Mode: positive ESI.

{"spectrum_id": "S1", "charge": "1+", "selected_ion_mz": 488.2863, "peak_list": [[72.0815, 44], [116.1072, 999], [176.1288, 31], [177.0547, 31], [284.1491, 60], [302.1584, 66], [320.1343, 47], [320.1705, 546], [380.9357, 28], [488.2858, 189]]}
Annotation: Ion C24H42NO9+, likely [M+H]+ of C24H41NO9; structure open. A better scan would help confirm this. Eluted at 334 s.
Peaks: 488.2858 precursor | 320.1705 C14H26NO7+ | 320.1343 C13H22NO8+ | 284.1491 C14H22NO5+ | 116.1072 C6H14NO+ | 72.0815 C4H10N+

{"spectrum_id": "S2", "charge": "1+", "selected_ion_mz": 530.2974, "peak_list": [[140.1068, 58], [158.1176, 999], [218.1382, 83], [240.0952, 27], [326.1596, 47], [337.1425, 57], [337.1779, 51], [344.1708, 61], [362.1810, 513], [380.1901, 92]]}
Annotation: The ion is C26H44NO10+. A better scan would help confirm this. Eluted at 339 s.
Peaks: 362.1810 C16H28NO8+ | 344.1708 C16H26NO7+ | 326.1596 C16H24NO6+ | 218.1382 C10H20NO4+ | 158.1176 C8H16NO2+

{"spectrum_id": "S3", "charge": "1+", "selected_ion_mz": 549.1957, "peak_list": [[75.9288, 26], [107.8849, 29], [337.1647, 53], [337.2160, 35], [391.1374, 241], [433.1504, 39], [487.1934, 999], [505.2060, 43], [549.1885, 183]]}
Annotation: Ion C25H34NaO12+, likely [M+Na]+ of C25H34O12; structure open. A better scan would help confirm this. Eluted at 345 s.
Peaks: 549.1885 precursor | 505.2060 C24H34NaO10+ | 487.1934 C24H32NaO9+ | 391.1374 C18H24NaO8+ | 337.1647 C18H25O6+

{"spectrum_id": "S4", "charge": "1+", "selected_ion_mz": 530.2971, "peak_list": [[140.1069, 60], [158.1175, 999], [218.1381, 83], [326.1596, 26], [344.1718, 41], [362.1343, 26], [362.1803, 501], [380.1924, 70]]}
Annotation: Ion formula probably C26H44NO10+. A better scan would help confirm this. Eluted at 337 s.
Peaks: 380.1924 C16H30NO9+ | 362.1803 C16H28NO8+ | 344.1718 C16H26NO7+ | 218.1381 C10H20NO4+ | 158.1175 C8H16NO2+

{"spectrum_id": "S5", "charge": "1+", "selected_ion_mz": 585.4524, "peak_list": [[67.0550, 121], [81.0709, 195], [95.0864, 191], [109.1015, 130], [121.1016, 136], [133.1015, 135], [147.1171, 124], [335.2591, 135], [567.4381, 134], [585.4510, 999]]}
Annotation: Ion formula probably C37H61O5+. Eluted at 353 s.
Peaks: 585.4510 precursor | 335.2591 C21H35O3+ | 147.1171 C11H15+ | 133.1015 C10H13+ | 121.1016 C9H13+ | 109.1015 C8H13+ | 95.0864 C7H11+ | 81.0709 C6H9+ | 67.0550 C5H7+

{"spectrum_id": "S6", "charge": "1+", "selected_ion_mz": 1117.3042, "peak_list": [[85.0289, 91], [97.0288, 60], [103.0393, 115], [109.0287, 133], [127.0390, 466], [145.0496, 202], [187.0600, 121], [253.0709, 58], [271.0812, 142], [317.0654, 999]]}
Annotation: By mass alone: 145.0496 C6H9O4+, 127.0390 C6H7O3+, 109.0287 C6H5O2+, 103.0393 C4H7O3+, 97.0288 C5H5O2+, 85.0289 C4H5O2+. Eluted at 338 s.

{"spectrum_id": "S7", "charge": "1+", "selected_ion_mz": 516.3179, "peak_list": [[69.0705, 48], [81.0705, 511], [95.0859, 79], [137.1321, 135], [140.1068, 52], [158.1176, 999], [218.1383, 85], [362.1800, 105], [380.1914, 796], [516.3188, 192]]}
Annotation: Ion formula probably C26H46NO9+. A better scan would help confirm this. Eluted at 335 s.
Peaks: 516.3188 precursor | 380.1914 C16H30NO9+ | 218.1383 C10H20NO4+ | 158.1176 C8H16NO2+ | 137.1321 C10H17+ | 95.0859 C7H11+ | 81.0705 C6H9+ | 69.0705 C5H9+

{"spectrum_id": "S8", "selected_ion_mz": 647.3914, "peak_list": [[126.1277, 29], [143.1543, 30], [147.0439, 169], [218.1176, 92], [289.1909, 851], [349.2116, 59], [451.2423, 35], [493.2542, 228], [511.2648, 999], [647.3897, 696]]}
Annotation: Candidate ion formulas, none certain: C35H55N2O9+ (84% of fragment height). Eluted at 349 s.

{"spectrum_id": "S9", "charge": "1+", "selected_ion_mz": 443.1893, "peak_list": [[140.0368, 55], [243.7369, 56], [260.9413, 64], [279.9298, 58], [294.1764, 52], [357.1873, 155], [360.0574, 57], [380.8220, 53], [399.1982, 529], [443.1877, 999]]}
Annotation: Ion C19H32NaO10+, likely [M+Na]+ of C19H32O10; structure open. A better scan would help confirm this. Eluted at 336 s.
Peaks: 443.1877 precursor | 399.1982 C18H32NaO8+

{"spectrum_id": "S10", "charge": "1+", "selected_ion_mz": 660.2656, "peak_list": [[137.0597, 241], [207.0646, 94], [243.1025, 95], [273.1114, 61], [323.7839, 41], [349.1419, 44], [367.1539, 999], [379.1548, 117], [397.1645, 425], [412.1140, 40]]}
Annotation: Ion formula probably C33H42NO13+. Eluted at 336 s.
Peaks: 397.1645 C23H25O6+ | 379.1548 C23H23O5+ | 367.1539 C22H23O5+ | 243.1025 C15H15O3+ | 207.0646 C11H11O4+ | 137.0597 C8H9O2+

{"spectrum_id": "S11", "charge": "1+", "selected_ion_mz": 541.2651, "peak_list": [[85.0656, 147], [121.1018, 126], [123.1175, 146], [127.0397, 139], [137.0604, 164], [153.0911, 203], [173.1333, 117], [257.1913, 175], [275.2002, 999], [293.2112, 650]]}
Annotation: Ion C27H41O11+, likely [M+H]+ of C27H40O11; structure open. Eluted at 338 s.
Peaks: 293.2112 C18H29O3+ | 275.2002 C18H27O2+ | 257.1913 C18H25O+ | 173.1333 C13H17+ | 153.0911 C9H13O2+ | 137.0604 C8H9O2+ | 127.0397 C6H7O3+ | 123.1175 C9H15+ | 121.1018 C9H13+ | 85.0656 C5H9O+

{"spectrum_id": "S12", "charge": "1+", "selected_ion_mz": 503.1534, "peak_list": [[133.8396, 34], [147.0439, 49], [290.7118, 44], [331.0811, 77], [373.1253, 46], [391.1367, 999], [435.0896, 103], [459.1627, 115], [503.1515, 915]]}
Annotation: Ion C23H28NaO11+, likely [M+Na]+ of C23H28O11; structure open. A better scan would help confirm this. Eluted at 340 s.
Peaks: 503.1515 precursor | 459.1627 C22H28NaO9+ | 435.0896 C18H20NaO11+ | 391.1367 C18H24NaO8+ | 373.1253 C18H22NaO7+ | 331.0811 C17H15O7+ | 147.0439 C9H7O2+

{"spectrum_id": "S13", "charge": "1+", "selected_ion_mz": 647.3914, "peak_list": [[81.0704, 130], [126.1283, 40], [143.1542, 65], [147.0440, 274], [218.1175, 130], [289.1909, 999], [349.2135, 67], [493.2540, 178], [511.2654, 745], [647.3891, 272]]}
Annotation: By mass alone: 143.1542 C8H19N2+, 81.0704 C6H9+. Candidate ion formulas, none certain: C35H55N2O9+ (92% of fragment height). Eluted at 350 s.

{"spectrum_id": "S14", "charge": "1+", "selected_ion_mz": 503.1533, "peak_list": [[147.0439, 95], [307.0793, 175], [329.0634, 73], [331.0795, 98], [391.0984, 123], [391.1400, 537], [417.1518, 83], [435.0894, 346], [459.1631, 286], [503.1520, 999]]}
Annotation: Ion C23H28NaO11+, likely [M+Na]+ of C23H28O11; structure open. Eluted at 338 s.
Peaks: 503.1520 precursor | 459.1631 C22H28NaO9+ | 435.0894 C18H20NaO11+ | 417.1518 C20H26NaO8+ | 391.1400 C20H23O8+ | 331.0795 C15H16NaO7+ | 329.0634 C15H14NaO7+ | 307.0793 C13H16NaO7+ | 147.0439 C9H7O2+

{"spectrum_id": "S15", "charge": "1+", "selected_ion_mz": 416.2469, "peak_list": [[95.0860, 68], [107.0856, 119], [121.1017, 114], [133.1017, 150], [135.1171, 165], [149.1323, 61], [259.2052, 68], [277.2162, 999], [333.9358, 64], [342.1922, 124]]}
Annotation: Ion formula probably C21H38NO5S+. Eluted at 342 s.
Peaks: 277.2162 C18H29O2+ | 259.2052 C18H27O+ | 149.1323 C11H17+ | 135.1171 C10H15+ | 133.1017 C10H13+ | 121.1017 C9H13+ | 107.0856 C8H11+ | 95.0860 C7H11+

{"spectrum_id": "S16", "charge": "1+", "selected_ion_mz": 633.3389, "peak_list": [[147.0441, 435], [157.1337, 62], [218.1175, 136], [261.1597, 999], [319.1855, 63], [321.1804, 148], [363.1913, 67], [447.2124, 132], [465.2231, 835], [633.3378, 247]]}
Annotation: Ion formula probably C36H50NaO8+. Another ion of the same compound would help confirm this. Eluted at 336 s.

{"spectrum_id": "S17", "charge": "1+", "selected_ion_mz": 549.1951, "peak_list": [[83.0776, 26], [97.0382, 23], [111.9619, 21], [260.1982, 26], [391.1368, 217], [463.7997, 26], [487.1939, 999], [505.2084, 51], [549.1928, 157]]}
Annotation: Ion C25H34NaO12+, likely [M+Na]+ of C25H34O12; structure open. A better scan would help confirm this. Eluted at 344 s.
Peaks: 549.1928 precursor | 487.1939 C24H32NaO9+ | 391.1368 C18H24NaO8+

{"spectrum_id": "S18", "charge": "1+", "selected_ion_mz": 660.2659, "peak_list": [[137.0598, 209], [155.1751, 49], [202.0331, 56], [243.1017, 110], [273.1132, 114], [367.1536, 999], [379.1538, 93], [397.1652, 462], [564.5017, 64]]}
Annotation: Ion formula probably C33H42NO13+. Eluted at 333 s.
Peaks: 397.1652 C23H25O6+ | 379.1538 C23H23O5+ | 367.1536 C22H23O5+ | 273.1132 C16H17O4+ | 243.1017 C15H15O3+ | 137.0598 C8H9O2+

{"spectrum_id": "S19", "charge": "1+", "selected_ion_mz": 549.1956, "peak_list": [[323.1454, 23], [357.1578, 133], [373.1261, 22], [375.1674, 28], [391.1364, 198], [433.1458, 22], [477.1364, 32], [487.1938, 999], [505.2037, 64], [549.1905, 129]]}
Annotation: Ion C25H34NaO12+, likely [M+Na]+ of C25H34O12; structure open. A better scan would help confirm this. Eluted at 346 s.
Peaks: 549.1905 precursor | 505.2037 C24H34NaO10+ | 487.1938 C24H32NaO9+ | 391.1364 C18H24NaO8+

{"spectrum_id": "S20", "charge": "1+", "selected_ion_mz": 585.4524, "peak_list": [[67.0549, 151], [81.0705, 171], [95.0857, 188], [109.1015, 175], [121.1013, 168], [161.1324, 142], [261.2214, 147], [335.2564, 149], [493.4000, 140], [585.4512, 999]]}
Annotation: Ion formula probably C37H61O5+. Eluted at 354 s.
Peaks: 585.4512 precursor | 261.2214 C18H29O+ | 161.1324 C12H17+ | 121.1013 C9H13+ | 109.1015 C8H13+ | 95.0857 C7H11+ | 81.0705 C6H9+ | 67.0549 C5H7+

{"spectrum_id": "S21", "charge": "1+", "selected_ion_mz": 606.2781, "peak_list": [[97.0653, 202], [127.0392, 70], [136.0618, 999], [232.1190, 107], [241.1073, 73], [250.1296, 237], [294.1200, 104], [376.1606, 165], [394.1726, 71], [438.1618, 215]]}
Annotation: By mass alone: 136.0618 C5H6N5+, 127.0392 C6H7O3+, 97.0653 C6H9O+. Eluted at 353 s.

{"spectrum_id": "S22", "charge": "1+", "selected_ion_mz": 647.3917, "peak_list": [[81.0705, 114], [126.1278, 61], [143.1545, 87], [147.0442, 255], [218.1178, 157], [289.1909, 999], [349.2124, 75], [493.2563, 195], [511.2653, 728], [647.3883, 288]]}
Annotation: By mass alone: 143.1545 C8H19N2+, 126.1278 C8H16N+, 81.0705 C6H9+. Candidate ion formulas, none certain: C36H51N6O5+ (90% of fragment height); C35H55N2O9+ (87% of fragment height). Eluted at 351 s.

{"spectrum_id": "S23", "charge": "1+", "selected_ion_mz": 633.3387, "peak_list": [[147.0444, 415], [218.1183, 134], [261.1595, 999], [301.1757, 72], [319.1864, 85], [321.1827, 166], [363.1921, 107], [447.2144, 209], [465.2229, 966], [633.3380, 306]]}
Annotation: Ion formula probably C36H50NaO8+. Another ion of the same compound would help confirm this. Eluted at 338 s.

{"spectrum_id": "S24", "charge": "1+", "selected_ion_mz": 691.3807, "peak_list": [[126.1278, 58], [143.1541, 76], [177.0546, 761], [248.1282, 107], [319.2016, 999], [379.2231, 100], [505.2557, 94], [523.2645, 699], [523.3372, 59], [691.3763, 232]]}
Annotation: By mass alone: 143.1541 C8H19N2+, 126.1278 C8H16N+. Candidate ion formulas, none certain: C36H55N2O11+ (77% of fragment height). Eluted at 355 s.

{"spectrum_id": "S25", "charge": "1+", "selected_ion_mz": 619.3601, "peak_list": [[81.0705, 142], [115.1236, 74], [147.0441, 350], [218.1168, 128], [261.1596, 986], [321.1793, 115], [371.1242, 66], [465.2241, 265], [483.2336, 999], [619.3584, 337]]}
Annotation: By mass alone: 115.1236 C6H15N2+, 81.0705 C6H9+. Eluted at 334 s.

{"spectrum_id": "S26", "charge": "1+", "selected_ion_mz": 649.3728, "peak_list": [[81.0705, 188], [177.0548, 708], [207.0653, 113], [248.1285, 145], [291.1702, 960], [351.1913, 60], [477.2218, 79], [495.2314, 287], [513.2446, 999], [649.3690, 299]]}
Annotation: By mass alone: 81.0705 C6H9+. Eluted at 334 s.

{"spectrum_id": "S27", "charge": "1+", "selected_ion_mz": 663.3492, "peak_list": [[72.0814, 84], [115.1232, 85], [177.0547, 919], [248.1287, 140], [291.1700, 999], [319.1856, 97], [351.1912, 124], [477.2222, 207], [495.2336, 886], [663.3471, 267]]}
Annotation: Ion formula probably C34H51N2O11+. Eluted at 337 s.
Peaks: 663.3471 precursor | 495.2336 C24H35N2O9+ | 477.2222 C24H33N2O8+ | 351.1912 C18H27N2O5+ | 291.1700 C16H23N2O3+ | 248.1287 C14H18NO3+ | 177.0547 C10H9O3+ | 115.1232 C6H15N2+ | 72.0814 C4H10N+

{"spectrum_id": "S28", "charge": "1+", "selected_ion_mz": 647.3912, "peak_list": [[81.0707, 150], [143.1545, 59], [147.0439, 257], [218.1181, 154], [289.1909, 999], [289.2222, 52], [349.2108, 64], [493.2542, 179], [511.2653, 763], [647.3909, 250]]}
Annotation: By mass alone: 143.1545 C8H19N2+. Candidate ion formulas, none certain: C35H55N2O9+ (75% of fragment height). Eluted at 354 s.

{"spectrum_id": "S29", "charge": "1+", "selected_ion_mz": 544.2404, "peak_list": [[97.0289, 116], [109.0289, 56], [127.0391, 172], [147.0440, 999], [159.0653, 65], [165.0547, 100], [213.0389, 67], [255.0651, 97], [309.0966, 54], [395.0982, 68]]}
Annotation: By mass alone: 159.0653 C7H11O4+, 127.0391 C6H7O3+, 109.0289 C6H5O2+, 97.0289 C5H5O2+. Eluted at 347 s.

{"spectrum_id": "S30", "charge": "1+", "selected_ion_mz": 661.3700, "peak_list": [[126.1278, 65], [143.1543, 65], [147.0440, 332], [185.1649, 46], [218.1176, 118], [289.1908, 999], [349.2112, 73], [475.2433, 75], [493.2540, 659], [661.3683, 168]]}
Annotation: By mass alone: 143.1543 C8H19N2+, 126.1278 C8H16N+. Eluted at 356 s.

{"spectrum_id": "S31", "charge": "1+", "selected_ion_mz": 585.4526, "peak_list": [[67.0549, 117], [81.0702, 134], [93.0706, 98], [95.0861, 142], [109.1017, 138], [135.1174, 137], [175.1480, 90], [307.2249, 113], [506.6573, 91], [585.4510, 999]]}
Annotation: Ion formula probably C37H61O5+. Eluted at 349 s.
Peaks: 585.4510 precursor | 175.1480 C13H19+ | 135.1174 C10H15+ | 109.1017 C8H13+ | 95.0861 C7H11+ | 93.0706 C7H9+ | 81.0702 C6H9+ | 67.0549 C5H7+

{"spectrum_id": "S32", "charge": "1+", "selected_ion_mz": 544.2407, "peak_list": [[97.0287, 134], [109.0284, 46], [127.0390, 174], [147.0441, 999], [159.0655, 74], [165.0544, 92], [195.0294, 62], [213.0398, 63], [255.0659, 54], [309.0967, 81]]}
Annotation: By mass alone: 159.0655 C7H11O4+, 127.0390 C6H7O3+, 97.0287 C5H5O2+. Candidate ion formulas, none certain: C25H38NO12+ (79% of fragment height). Eluted at 346 s.

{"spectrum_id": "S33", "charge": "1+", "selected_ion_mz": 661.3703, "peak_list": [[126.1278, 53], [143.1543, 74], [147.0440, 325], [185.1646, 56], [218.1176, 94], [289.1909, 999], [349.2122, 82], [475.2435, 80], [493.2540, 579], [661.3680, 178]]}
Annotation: By mass alone: 143.1543 C8H19N2+, 126.1278 C8H16N+. Candidate ion formulas, none certain: C35H53N2O10+ (92% of fragment height). Eluted at 354 s.

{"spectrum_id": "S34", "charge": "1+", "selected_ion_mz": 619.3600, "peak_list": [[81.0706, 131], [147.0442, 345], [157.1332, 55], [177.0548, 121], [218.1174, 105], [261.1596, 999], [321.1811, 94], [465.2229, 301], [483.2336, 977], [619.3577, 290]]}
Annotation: Candidate ion formulas, none certain: C33H51N2O9+ (75% of fragment height). Eluted at 335 s.

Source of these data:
Organism: Citrus limonia
Acquired on: Orbitrap Fusion
Material: leaf
Setting: botanical garden, adult live plants
Title: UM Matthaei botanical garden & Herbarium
